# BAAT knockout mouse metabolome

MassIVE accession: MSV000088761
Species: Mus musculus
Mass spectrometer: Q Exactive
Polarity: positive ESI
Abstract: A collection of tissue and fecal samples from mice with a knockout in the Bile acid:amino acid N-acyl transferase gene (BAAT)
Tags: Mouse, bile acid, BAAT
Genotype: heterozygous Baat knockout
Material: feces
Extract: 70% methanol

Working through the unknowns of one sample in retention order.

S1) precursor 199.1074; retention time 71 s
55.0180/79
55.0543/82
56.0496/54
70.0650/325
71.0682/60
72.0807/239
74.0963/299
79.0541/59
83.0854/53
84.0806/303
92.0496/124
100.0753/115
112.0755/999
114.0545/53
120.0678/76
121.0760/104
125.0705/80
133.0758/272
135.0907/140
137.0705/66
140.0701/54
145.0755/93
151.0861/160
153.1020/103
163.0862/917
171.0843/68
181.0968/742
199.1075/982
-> Ion C9H15N2O3+, likely [M+H]+ of C9H14N2O3; structure open. A better scan would help confirm this. Confidence 0.83.
Annotated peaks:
- 55.0180 C3H3O+ (loss of C6H12N2O2)
- 55.0543 C4H7+ (loss of C5H8N2O3)
- 56.0496 C3H6N+ (loss of C6H9NO3)
- 70.0650 C4H8N+ (loss of C5H7NO3)
- 72.0807 C4H10N+ (loss of C5H5NO3)
- 74.0963 C4H12N+ (loss of C5H3NO3)
- 79.0541 C6H7+ (loss of C3H8N2O3)
- 83.0854 C6H11+ (loss of C3H4N2O3)
- 84.0806 C5H10N+ (loss of C4H5NO3)
- 92.0496 C6H6N+ (loss of C3H9NO3)
- 100.0753 C5H10NO+ (loss of C4H5NO2)
- 112.0755 C6H10NO+ (loss of C3H5NO2)
- 114.0545 C5H8NO2+ (loss of C4H7NO)
- 121.0760 C7H9N2+ (loss of C2H6O3)
- 125.0705 C6H9N2O+ (loss of C3H6O2)
- 133.0758 C8H9N2+ (loss of CH6O3)
- 135.0907 C8H11N2+ (loss of CH2O2 + H2O)
- 137.0705 C7H9N2O+ (loss of C2H6O2)
- 140.0701 C7H10NO2+ (loss of C2H5NO)
- 145.0755 C9H9N2+ (loss of 3 H2O)
- 151.0861 C8H11N2O+ (loss of CH4O2)
- 153.1020 C8H13N2O+ (loss of CH2O2)
- 163.0862 C9H11N2O+ (loss of 2 H2O)
- 181.0968 C9H13N2O2+ (loss of H2O)
- 199.1075 C9H15N2O3+ (precursor)
Structure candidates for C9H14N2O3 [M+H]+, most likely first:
- 2-Methyl-3-(2',3',4'-trihydroxybutyl)pyrazine, Cc1nccnc1CC(O)C(O)CO: 17%
- OCCc1cnc(CCO)c(CO)n1 (in silico): 4%
- 4-(6-methylpyrazin-2-yl)butane-1,2,3-triol, Cc1cncc(CC(O)C(O)CO)n1: 3%
- not listed: 76%

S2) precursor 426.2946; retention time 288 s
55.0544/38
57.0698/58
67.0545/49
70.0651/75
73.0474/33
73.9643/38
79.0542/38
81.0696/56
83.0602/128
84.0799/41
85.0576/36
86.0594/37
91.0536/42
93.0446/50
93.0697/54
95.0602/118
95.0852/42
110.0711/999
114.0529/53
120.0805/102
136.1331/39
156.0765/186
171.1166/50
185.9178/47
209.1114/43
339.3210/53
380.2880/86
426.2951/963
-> Ranked ion formulas (unconfirmed): C22H40N3O5+ (score 0.80, explains 80%). If right, neutral C22H39N3O5, [M+H]+. Assuming C22H40N3O5+: fragments: 171.1166 C13H15+, 156.0765 C6H10N3O2+, 120.0805 C8H10N+, 110.0711 C5H8N3+, 95.0852 C7H11+, 95.0602 C5H7N2+, 93.0697 C7H9+, 93.0446 C5H5N2+, 91.0536 C7H7+, 84.0799 C5H10N+, 83.0602 C4H7N2+, 81.0696 C6H9+, 70.0651 C4H8N+, 67.0545 C5H7+, 57.0698 C4H9+.

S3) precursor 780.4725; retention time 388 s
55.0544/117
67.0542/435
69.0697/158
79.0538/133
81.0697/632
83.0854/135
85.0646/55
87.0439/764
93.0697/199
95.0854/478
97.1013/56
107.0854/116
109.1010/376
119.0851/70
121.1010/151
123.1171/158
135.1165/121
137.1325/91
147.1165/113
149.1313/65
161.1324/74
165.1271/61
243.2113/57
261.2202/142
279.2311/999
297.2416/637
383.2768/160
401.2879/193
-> By mass alone: 165.1271 C11H17O+, 161.1324 C12H17+, 147.1165 C11H15+, 137.1325 C10H17+, 135.1165 C10H15+, 123.1171 C9H15+, 121.1010 C9H13+, 119.0851 C9H11+, 109.1010 C8H13+, 107.0854 C8H11+, 97.1013 C7H13+, 95.0854 C7H11+, 93.0697 C7H9+, 87.0439 C4H7O2+, 85.0646 C5H9O+, 83.0854 C6H11+, 81.0697 C6H9+, 79.0538 C6H7+, 69.0697 C5H9+, 67.0542 C5H7+, 55.0544 C4H7+.
